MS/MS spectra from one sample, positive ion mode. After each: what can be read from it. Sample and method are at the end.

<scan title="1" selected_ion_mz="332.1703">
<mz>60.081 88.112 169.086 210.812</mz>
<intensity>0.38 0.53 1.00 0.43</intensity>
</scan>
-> Tentative composition C15H26NO7+. A better scan would help confirm this. Confidence 0.83. The spectrum may be mixed. RT = 1628 s CE 30.
Fragment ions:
- 60.081 = C3H10N+
- 88.112 = C5H14N+
- 169.086 = C9H13O3+ loss of C6H13NO4

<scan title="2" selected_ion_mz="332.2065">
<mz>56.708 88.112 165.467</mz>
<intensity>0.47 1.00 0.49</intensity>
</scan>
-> The ion is C16H30NO6+. A better scan would help confirm this. Confidence 0.91. RT = 1629 s CE 30.
Fragment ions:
- 88.112 = C5H14N+

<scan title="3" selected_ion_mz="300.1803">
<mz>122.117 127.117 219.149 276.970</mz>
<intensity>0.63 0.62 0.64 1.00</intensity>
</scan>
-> Tentative composition C15H26NO5+. A better scan would help confirm this. Much of the strong signal is not assigned to this ion. RT = 1629 s CE 30.

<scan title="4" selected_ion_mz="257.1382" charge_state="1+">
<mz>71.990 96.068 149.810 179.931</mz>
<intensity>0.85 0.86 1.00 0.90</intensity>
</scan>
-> The ion is C13H21O5+. Another ion of the same compound would help confirm this. Much of the strong signal is not assigned to this ion. RT = 1629 s CE 30.

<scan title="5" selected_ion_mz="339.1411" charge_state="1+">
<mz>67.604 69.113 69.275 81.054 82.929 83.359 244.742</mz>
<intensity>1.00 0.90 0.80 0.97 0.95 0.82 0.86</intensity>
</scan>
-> The ion is C15H24NaO7+. Another ion of the same compound would help confirm this. Much of the strong signal is not assigned to this ion. The spectrum may be mixed. RT = 1629 s CE 30.

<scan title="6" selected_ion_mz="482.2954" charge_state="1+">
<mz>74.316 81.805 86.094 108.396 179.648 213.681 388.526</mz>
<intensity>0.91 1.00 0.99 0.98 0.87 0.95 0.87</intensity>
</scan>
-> Tentative composition C22H44NO10+. Another ion of the same compound would help confirm this. Much of the strong signal is not assigned to this ion. RT = 1629 s CE 30.

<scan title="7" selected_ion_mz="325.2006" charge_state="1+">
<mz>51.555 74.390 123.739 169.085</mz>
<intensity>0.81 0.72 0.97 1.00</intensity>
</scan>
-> Tentative composition C18H29O5+. Another ion of the same compound would help confirm this. The spectrum may be mixed. RT = 1629 s CE 30.

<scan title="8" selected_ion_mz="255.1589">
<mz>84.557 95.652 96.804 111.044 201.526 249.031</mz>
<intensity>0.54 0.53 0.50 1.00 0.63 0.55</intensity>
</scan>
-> Tentative composition C14H23O4+. A better scan would help confirm this. Much of the strong signal is not assigned to this ion. The spectrum may be mixed. RT = 1629 s CE 30.

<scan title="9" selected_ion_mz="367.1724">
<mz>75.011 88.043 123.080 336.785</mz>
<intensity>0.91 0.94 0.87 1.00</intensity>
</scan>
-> The ion is C17H28NaO7+. Another ion of the same compound would help confirm this. Much of the strong signal is not assigned to this ion. The spectrum may be mixed. RT = 1629 s CE 30.

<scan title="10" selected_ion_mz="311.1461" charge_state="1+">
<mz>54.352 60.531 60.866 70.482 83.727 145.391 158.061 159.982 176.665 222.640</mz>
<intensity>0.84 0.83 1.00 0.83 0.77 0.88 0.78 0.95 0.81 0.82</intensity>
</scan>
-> Tentative composition C14H24NaO6+. Another ion of the same compound would help confirm this. Much of the strong signal is not assigned to this ion. The spectrum may be mixed. RT = 1629 s CE 30.

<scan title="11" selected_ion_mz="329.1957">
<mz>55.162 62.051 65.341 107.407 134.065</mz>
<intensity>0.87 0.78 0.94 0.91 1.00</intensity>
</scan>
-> Tentative composition C17H29O6+. Another ion of the same compound would help confirm this. Much of the strong signal is not assigned to this ion. The spectrum may be mixed. RT = 1630 s CE 30.

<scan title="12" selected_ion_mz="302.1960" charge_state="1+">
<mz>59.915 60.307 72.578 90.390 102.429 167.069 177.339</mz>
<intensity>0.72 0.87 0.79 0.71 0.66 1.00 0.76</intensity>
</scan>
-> The ion is C15H28NO5+. A better scan would help confirm this. Much of the strong signal is not assigned to this ion. RT = 1630 s CE 30.

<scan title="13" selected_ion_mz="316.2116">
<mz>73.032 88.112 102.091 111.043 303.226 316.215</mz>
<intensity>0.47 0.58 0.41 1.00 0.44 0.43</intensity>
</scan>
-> Tentative composition C16H30NO5+. Confidence 0.51. The spectrum may be mixed. RT = 1630 s CE 30.
Fragment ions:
- 88.112 = C5H14N+
- 102.091 = C5H12NO+
- 111.043 = C6H7O2+
- 316.215 = C16H30NO5+ (precursor)

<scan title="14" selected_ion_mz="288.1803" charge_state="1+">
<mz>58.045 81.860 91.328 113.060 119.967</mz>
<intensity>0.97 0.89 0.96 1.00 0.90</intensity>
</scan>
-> Tentative composition C14H26NO5+. Another ion of the same compound would help confirm this. Much of the strong signal is not assigned to this ion. RT = 1630 s CE 30.

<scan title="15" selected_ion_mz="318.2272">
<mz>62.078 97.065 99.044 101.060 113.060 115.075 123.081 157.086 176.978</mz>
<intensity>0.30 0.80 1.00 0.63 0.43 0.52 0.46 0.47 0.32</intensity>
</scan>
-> Tentative composition C16H32NO5+. Confidence 0.83. The spectrum may be mixed. RT = 1630 s CE 30.
Fragment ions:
- 97.065 = C6H9O+
- 99.044 = C5H7O2+
- 101.060 = C5H9O2+
- 113.060 = C6H9O2+
- 115.075 = C6H11O2+
- 123.081 = C8H11O+ loss of C8H21NO4
- 157.086 = C8H13O3+ loss of C8H19NO2

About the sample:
Sample origin: Caenorhabditis elegans
Mass spectrometer: Thermo Orbitrap ID-X Tribrid
Genotype: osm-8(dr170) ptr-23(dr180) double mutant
Time: day 1 adult
Medium: NGM plates with OP50, 51 mM NaCl
Method: positive mode lipidomics, C18
Material: whole worms (day 1 adults)
Sample: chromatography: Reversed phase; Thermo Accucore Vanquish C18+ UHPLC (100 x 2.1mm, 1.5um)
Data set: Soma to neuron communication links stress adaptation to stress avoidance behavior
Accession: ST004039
